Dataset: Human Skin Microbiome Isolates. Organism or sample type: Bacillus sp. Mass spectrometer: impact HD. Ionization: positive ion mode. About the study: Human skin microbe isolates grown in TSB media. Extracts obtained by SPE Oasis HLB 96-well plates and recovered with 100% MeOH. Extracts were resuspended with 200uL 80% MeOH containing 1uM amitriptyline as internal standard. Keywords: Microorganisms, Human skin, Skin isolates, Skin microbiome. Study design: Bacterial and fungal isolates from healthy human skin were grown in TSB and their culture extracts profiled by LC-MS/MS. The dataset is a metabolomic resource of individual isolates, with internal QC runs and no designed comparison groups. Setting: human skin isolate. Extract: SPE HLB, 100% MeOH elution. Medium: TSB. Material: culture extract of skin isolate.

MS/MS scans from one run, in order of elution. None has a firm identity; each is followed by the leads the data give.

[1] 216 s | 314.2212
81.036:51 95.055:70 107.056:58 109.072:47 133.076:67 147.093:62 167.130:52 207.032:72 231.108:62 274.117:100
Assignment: Fragments with one fitting formula: 133.076 C8H9N2+.

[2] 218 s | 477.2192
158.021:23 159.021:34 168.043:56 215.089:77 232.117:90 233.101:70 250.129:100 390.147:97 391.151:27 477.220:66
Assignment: Not annotated.

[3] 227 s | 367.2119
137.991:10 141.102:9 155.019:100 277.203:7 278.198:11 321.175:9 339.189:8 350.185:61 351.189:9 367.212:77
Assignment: Precursor loses NH3 to 350.185. Fragments with one fitting formula: 141.102 C7H13N2O+.

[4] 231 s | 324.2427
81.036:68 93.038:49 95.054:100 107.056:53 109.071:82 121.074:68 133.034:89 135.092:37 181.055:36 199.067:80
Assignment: Fragments with one fitting formula: 135.092 C8H11N2+.

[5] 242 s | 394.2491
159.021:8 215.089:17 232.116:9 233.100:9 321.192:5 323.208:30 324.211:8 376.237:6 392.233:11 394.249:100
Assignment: Precursor loses H2O to 376.237.

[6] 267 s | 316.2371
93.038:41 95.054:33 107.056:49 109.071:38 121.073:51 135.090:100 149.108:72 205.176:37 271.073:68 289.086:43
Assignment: No confident match or formula.

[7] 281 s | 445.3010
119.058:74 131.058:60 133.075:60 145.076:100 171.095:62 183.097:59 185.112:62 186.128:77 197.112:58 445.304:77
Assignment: Fragments with one fitting formula: 145.076 C9H9N2+.

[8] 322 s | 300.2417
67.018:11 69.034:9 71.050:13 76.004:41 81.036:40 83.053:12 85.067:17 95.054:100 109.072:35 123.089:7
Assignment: Fragments with one fitting formula: 69.034 C4H5O+, 67.018 C4H3O+.

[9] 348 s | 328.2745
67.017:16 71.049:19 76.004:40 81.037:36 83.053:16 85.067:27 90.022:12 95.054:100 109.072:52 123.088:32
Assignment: Fragments with one fitting formula: 71.049 C4H7O+, 67.017 C4H3O+.

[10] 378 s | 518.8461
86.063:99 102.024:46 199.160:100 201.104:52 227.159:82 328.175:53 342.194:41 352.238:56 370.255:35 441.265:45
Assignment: Unassigned.
